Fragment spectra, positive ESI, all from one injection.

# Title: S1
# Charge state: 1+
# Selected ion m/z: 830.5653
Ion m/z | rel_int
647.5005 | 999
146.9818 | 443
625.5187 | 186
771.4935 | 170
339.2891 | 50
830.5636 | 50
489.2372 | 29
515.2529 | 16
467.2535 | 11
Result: Ion C46H82NNaO8P+, likely [M+Na]+ of C46H82NO8P; structure open. Class: Glycerophospholipids. Estimated probability 0.78. Eluted at 18.9 min.
Peak assignments: 146.9818 C2H5NaO4P+ | 339.2891 C21H39O3+ | 625.5187 C41H69O4+ | 771.4935 C43H73NaO8P+ loss of C3H9N | 830.5636 C46H82NNaO8P+ (precursor)

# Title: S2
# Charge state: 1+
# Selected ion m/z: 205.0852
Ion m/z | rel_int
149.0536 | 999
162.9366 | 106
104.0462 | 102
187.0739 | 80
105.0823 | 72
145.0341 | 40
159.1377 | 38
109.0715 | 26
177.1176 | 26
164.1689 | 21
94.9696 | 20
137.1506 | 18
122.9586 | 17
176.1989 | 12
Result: Best ion formula, uncertain: C12H13O3+. This scan alone may not settle the call. Some main peaks are unassigned, so the spectrum may be mixed. Eluted at 19.0 min.

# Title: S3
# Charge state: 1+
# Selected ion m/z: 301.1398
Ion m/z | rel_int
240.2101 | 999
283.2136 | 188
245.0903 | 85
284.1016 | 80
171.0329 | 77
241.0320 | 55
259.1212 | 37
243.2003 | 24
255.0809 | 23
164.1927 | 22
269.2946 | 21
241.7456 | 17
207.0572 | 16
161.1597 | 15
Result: Ion formula C16H22NaO4+; adduct and structure open. Another ion of the same compound would help confirm this. Eluted at 19.0 min.

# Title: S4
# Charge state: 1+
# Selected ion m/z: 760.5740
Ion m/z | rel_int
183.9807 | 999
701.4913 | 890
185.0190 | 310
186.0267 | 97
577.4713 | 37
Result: Best ion formula, uncertain: C42H81NO8P+. The selected precursor is its M+2 isotope peak. Eluted at 19.1 min.

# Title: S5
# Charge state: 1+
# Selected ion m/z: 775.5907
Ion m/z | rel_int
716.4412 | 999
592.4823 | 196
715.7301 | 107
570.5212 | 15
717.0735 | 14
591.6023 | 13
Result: Best ion formula, uncertain: C42H84N2O8P+. This scan alone may not settle the call. Some main peaks are unassigned, so the spectrum may be mixed. Eluted at 19.5 min.

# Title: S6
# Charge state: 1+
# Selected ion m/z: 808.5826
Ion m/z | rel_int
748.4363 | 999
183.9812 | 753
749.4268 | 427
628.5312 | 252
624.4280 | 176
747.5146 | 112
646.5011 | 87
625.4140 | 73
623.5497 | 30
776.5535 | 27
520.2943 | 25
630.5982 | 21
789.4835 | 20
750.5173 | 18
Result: Best ion formula, uncertain: C46H83NO8P+. This scan alone may not settle the call. Some main peaks are unassigned, so the spectrum may be mixed. Eluted at 19.6 min.

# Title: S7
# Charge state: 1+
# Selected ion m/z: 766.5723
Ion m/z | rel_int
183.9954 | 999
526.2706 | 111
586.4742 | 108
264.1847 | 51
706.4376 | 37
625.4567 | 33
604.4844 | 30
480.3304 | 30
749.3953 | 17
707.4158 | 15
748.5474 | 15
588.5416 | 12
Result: Best ion formula, uncertain: C44H81NO7P+. This scan alone may not settle the call. Eluted at 19.7 min.

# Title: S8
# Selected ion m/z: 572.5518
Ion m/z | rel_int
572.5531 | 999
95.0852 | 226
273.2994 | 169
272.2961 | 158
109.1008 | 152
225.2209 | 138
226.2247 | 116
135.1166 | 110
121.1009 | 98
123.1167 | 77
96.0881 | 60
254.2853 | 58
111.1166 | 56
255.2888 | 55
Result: Low-mass fragments fit 135.1166 C10H15+, 123.1167 C9H15+, 121.1009 C9H13+, 111.1166 C8H15+, 109.1008 C8H13+, 95.0852 C7H11+. Eluted at 19.9 min.

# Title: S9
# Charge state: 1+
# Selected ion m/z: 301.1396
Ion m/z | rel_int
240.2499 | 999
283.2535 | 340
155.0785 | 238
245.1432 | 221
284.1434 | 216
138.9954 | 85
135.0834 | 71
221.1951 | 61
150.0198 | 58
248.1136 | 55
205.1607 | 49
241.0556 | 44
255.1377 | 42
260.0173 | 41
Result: Best ion formula, uncertain: C16H22NaO4+. Another ion of the same compound would help confirm this. Eluted at 20.0 min.

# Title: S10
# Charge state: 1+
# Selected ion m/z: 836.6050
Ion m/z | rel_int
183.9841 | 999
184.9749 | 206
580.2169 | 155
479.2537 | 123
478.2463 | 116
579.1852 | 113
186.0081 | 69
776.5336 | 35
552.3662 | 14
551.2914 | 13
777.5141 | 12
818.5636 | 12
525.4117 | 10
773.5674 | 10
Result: Best ion formula, uncertain: C44H86NO13+. This scan alone may not settle the call. Estimated probability 0.71. Eluted at 20.2 min.

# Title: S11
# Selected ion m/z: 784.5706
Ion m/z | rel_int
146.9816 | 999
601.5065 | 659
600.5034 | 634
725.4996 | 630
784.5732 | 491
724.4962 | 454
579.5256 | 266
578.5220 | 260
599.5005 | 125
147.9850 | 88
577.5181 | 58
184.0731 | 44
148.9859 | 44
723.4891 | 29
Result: Probably PC 34:1, C42H82NO8P, as [M+Na]+. The selected precursor is its M+2 isotope peak. Estimated probability 0.80. Eluted at 20.5 min.

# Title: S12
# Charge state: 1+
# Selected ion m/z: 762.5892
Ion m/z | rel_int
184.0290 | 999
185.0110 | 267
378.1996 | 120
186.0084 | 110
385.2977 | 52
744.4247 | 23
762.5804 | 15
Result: Best ion formula, uncertain: C42H83NO8P+. The selected precursor is its M+2 isotope peak. Estimated probability 0.59. Eluted at 20.6 min.

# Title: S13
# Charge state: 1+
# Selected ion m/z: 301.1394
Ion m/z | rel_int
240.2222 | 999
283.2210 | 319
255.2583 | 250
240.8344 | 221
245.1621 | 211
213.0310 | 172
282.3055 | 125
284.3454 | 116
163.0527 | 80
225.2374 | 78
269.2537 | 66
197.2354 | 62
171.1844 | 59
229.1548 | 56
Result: Best ion formula, uncertain: C16H22NaO4+. This scan alone may not settle the call. Eluted at 20.8 min.

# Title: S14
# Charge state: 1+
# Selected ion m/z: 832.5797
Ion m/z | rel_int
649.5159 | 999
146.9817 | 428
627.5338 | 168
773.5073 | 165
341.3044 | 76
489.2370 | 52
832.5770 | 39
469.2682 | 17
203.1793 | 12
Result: Tentatively the lipid PC 38:4 (C46H84NO8P, [M+Na]+). Estimated probability 0.50. Eluted at 20.8 min.
Peak assignments: 146.9817 C2H5NaO4P+ | 341.3044 C21H41O3+ | 489.2370 C25H39NaO6P+ | 773.5073 C43H75NaO8P+ loss of C3H9N | 832.5770 C46H84NNaO8P+ (precursor)

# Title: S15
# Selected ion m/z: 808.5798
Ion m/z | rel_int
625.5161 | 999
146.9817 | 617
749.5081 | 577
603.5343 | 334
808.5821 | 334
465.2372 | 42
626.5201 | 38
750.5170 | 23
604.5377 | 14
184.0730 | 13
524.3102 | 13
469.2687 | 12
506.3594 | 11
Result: Ion formula C44H84NNaO8P+; adduct and structure open. Class: Glycerophospholipids. Estimated probability 0.95. Eluted at 20.9 min.
Peak assignments: 146.9817 C2H5NaO4P+ | 465.2372 C23H39NaO6P+ | 603.5343 C39H71O4+ | 749.5081 C41H75NaO8P+ loss of C3H9N | 808.5821 C44H84NNaO8P+ (precursor)

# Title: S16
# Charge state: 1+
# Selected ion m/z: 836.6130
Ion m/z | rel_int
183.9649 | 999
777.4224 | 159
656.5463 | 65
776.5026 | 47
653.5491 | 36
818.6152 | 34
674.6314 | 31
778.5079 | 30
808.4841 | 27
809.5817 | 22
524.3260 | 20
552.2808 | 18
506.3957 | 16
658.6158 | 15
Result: Probably PC 38:2, C46H88NO8P, as [M+Na]+. Another ion of the same compound would help confirm this. Estimated probability 0.83. Eluted at 20.9 min.
Peak assignments: 183.9649 C2H3NO7P+

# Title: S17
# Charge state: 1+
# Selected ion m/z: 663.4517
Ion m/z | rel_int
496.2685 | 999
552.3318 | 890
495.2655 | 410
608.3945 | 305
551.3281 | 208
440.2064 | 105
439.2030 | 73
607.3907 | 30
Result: [M+H]+ of C42H63O4P; best candidate, uncertain: Tris(2,4-di-tert-butylphenyl)phosphate, CC(C)(C)c1ccc(OP(=O)(Oc2ccc(C(C)(C)C)cc2C(C)(C)C)Oc2ccc(C(C)(C)C)cc2C(C)(C)C)c(C(C)(C)C)c1. Eluted at 21.0 min.

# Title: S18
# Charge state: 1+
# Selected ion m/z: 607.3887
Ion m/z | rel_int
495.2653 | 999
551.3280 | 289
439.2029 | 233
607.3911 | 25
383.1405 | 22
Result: Ion C38H56O4P+, likely [M+H]+ of C38H55O4P; structure open. Class: Organic phosphoric acids and derivatives. Estimated probability 0.88. Eluted at 21.0 min.
Peak assignments: 439.2029 C26H32O4P+ loss of C12H24 | 495.2653 C30H40O4P+ loss of C8H16 | 551.3280 C34H48O4P+ loss of C4H8 | 607.3911 C38H56O4P+ (precursor)
Possible structures for C38H55O4P [M+H]+ (probability): CC(C)(C)c1ccc(OP(=O)(Oc2ccc(C(C)(C)C)cc2C(C)(C)C)Oc2ccc(C(C)(C)C)cc2C(C)(C)C)cc1 (in silico), p=0.16 | (2-tert-butylphenyl) bis(2,4-ditert-butylphenyl) phosphate, CC(C)(C)c1ccc(OP(=O)(Oc2ccccc2C(C)(C)C)Oc2ccc(C(C)(C)C)cc2C(C)(C)C)c(C(C)(C)C)c1, p=0.04 | none of these, p=0.80

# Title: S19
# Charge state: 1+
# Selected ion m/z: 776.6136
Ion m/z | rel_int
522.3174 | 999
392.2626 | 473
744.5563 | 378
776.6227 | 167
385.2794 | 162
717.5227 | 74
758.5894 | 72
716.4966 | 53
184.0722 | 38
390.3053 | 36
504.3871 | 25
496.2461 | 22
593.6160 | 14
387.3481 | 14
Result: Tentatively the lipid PC 35:0 (C43H86NO8P, [M+H]+). Eluted at 21.1 min.

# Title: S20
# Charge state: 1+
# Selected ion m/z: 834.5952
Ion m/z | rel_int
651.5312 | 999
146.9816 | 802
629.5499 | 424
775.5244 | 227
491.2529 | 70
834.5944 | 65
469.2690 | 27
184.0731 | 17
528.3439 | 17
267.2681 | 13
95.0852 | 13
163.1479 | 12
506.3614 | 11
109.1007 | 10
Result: Best ion formula, uncertain: C46H86NNaO8P+. Class: Glycerophospholipids. Estimated probability 0.59. Eluted at 21.4 min.
Peak assignments: 146.9816 C2H5NaO4P+ | 491.2529 C25H41NaO6P+ | 629.5499 C41H73O4+ | 775.5244 C43H77NaO8P+ loss of C3H9N | 834.5944 C46H86NNaO8P+ (precursor)

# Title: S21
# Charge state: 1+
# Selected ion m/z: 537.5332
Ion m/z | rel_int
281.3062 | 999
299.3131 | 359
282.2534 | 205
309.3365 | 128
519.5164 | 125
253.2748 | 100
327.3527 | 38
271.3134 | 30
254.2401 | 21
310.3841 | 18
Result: [M+H]+ of C34H68N2O2; a weak lead is N-[2-(hexadecanoylamino)ethyl]hexadecanamide, CCCCCCCCCCCCCCCC(=O)NCCNC(=O)CCCCCCCCCCCCCCC or something close to it. Class: Fatty Acyls. This scan alone may not settle the call. Estimated probability 0.52. Eluted at 21.4 min.
Possible structures for C34H68N2O2 [M+H]+ (probability): N-[2-(hexadecanoylamino)ethyl]hexadecanamide, CCCCCCCCCCCCCCCC(=O)NCCNC(=O)CCCCCCCCCCCCCCC, p=0.52 | CCCCCCCCCCCCCCCCCC(=O)NCCNC(=O)CCCCCCCCCCCCC (in silico), p=0.04 | none of these, p=0.44

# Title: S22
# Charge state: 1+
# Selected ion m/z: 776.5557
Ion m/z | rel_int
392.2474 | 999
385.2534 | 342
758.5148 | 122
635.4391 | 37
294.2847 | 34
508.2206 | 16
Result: Ion formula C45H79NO7P+; adduct and structure open. Class: Glycerophospholipids. This scan alone may not settle the call. Estimated probability 0.98. Eluted at 21.5 min.
Peak assignments: 385.2534 C28H33O+ | 392.2474 C23H37O3P+•

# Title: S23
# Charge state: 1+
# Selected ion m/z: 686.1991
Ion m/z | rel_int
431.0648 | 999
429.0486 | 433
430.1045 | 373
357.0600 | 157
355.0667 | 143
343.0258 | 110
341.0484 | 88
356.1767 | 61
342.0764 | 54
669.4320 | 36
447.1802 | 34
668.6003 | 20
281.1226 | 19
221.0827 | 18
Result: Reads as siloxane background ion. This scan alone may not settle the call. Estimated probability 0.93. Eluted at 21.6 min.

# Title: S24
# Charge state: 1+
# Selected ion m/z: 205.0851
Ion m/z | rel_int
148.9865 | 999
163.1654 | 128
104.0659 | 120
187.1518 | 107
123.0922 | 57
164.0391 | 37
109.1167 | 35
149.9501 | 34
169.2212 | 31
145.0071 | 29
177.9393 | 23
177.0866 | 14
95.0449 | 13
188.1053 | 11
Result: Ion formula C12H13O3+; adduct and structure open. This scan alone may not settle the call. Some main peaks are unassigned, so the spectrum may be mixed. Eluted at 21.6 min.

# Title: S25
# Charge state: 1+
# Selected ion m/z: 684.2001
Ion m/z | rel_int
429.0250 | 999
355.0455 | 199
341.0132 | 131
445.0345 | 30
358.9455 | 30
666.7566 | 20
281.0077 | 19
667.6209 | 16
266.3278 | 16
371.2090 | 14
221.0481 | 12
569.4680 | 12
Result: Reads as siloxane background ion. This scan alone may not settle the call. Estimated probability 0.93. Eluted at 21.7 min.

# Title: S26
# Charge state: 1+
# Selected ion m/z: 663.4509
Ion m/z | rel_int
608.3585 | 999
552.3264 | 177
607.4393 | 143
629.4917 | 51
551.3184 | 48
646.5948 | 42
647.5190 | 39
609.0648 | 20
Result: Ion formula C42H64O4P+; adduct and structure open. This scan alone may not settle the call. Some main peaks are unassigned, so the spectrum may be mixed. Eluted at 21.9 min.

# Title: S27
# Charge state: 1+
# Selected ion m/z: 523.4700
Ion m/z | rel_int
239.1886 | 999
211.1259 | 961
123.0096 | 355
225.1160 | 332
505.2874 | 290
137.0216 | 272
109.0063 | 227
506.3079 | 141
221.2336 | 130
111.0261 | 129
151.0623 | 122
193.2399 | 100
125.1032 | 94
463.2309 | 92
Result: Ion formula C33H63O4+; adduct and structure open. This scan alone may not settle the call. Some main peaks are unassigned, so the spectrum may be mixed. Eluted at 21.9 min.

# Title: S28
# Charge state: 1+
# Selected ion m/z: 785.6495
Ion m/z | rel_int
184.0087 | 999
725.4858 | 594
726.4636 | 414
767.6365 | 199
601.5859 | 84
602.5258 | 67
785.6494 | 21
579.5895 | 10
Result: Best ion formula, uncertain: C45H90N2O6P+. This scan alone may not settle the call. Eluted at 22.0 min.

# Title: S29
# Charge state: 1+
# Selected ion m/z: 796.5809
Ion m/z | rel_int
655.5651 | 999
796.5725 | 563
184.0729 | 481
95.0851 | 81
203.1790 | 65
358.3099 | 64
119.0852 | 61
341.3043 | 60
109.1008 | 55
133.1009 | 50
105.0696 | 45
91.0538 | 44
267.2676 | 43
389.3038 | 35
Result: Neutral losses: C2H8NO4P to 655.5651. Low-mass fragments fit 133.1009 C10H13+, 119.0852 C9H11+, 109.1008 C8H13+, 95.0851 C7H11+. Eluted at 22.1 min.

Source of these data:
Species: Homo sapiens
MS platform: LTQ Velos ETD
Preparation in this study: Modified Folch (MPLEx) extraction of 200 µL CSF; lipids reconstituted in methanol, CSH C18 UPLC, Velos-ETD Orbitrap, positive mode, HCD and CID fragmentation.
Material: cerebrospinal fluid
Clinical group: undiagnosed disease patient or family member
Method: lipidomics LC-MS/MS positive mode
Project: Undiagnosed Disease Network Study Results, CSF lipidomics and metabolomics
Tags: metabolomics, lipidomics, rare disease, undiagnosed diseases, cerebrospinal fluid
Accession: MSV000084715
